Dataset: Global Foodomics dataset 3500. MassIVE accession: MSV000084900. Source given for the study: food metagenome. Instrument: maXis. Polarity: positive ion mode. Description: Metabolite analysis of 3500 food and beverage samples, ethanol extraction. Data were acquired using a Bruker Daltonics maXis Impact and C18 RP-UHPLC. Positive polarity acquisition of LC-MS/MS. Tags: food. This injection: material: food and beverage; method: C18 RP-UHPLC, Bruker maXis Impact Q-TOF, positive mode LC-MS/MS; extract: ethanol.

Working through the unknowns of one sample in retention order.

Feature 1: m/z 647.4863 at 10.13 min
(177.0514,5) = C8H10NaO3+
(335.2190,11) = C18H32NaO4+
(335.2555,4) = C19H36NaO3+
(353.2685,9) = C21H37O4+
(391.2516,4)
(631.4982,4)
(645.4857,6)
(647.4836,100) = precursor
Assignment: Best ion formula, uncertain: C37H68NaO7+.

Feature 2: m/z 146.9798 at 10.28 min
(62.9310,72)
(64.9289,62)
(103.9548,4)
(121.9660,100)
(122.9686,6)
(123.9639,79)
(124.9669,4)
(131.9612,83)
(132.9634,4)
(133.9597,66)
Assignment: Reads as inorganic or metal-containing ion.

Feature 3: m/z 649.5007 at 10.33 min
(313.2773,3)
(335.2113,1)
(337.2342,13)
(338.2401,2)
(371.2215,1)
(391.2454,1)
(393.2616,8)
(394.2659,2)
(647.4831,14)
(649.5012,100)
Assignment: Best ion formula, uncertain: C37H70NaO7+.

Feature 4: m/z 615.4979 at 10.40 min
(121.1021,4) = C9H13+
(147.1164,3) = C11H15+
(175.1469,4)
(261.2204,3) = C18H29O+
(337.2755,5) = C21H37O3+
(503.3752,3) = C31H51O5+
(523.4520,6) = C36H59O2+ (C3H8O3 lost)
(597.4891,10) = C39H65O4+ (H2O lost)
(598.4882,6)
(615.4990,100) = precursor
Assignment: Best ion formula, uncertain: C39H67O5+.

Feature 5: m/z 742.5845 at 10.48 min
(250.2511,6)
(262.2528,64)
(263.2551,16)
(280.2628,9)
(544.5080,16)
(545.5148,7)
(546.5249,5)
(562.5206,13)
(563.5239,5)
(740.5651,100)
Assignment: The ion is C42H80NO9+.

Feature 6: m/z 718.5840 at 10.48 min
(266.2839,14) = C18H36N+
(272.2573,13) = C16H34NO2+
(284.2942,24) = C18H38NO+
(285.2981,5)
(520.5079,9) = C34H66NO2+
(538.5201,100) = C34H68NO3+
(539.5232,39)
(540.5249,7)
(556.5298,27) = C34H70NO4+
(557.5322,10)
Assignment: Likely the lipid HexCer 34:0;O3 (C40H79NO9, [M+H]+).

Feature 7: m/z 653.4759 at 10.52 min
(121.0987,1)
(317.2079,6) = C18H30NaO3+
(318.2152,1)
(337.2751,1) = C21H37O3+
(373.2311,2)
(374.2318,1)
(429.3257,1)
(621.4486,1) = C38H62NaO5+ (CH4O lost)
(651.5118,2)
(653.4752,100) = precursor
Assignment: Best ion formula, uncertain: C39H66NaO6+.

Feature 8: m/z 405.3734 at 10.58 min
(71.0866,4)
(85.1008,2) = C6H13+
(111.0446,23) = C6H7O2+
(112.0475,2)
(124.0551,3)
(405.3730,100) = precursor
Assignment: [M+H]+ of C27H48O2; a weak lead is 5-henicosylbenzene-1,3-diol, CCCCCCCCCCCCCCCCCCCCCc1cc(O)cc(O)c1 or something close to it. Class: Phenols.
Ranked candidates for C27H48O2 [M+H]+: 5-henicosylbenzene-1,3-diol, CCCCCCCCCCCCCCCCCCCCCc1cc(O)cc(O)c1 0.55 | 4-henicosoxyphenol, CCCCCCCCCCCCCCCCCCCCCOc1ccc(O)cc1 0.04 | 3-henicosoxyphenol, CCCCCCCCCCCCCCCCCCCCCOc1cccc(O)c1 0.03 | other 0.38

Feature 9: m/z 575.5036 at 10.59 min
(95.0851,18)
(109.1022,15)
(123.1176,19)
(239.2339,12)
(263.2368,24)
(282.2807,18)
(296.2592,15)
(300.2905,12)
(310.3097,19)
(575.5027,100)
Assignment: Best ion formula, uncertain: C37H67O4+.

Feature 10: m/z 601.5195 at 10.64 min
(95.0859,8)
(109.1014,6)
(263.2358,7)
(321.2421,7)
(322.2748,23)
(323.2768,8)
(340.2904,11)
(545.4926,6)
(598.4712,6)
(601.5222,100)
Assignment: Best ion formula, uncertain: C39H69O4+. A better scan would help confirm this.

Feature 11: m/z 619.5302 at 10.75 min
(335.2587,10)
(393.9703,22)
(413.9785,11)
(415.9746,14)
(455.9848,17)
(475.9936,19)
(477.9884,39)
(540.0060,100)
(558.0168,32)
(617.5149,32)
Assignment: Best ion formula, uncertain: C39H71O5+. Much of the strong signal is not assigned to this ion.

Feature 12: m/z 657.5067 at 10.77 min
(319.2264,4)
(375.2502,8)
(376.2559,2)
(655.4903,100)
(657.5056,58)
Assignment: The ion is C39H70NaO6+.

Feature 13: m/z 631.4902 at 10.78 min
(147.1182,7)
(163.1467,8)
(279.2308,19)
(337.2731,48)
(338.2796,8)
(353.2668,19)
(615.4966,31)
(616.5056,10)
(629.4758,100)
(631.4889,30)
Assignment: The ion is C37H68NaO6+. A better scan would help confirm this.

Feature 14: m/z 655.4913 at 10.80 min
(319.2235,6) = C18H32NaO3+
(320.2273,1)
(337.2733,2) = C21H37O3+
(338.2785,1)
(375.2509,17) = C21H36NaO4+
(376.2513,4)
(377.2574,1)
(655.4908,100) = precursor
Assignment: Likely formula C39H68O6 ([M+Na]+, ion C39H68NaO6+).

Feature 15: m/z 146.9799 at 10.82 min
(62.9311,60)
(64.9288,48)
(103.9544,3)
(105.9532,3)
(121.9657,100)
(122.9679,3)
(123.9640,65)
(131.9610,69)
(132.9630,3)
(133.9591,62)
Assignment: Reads as inorganic or metal-containing ion.
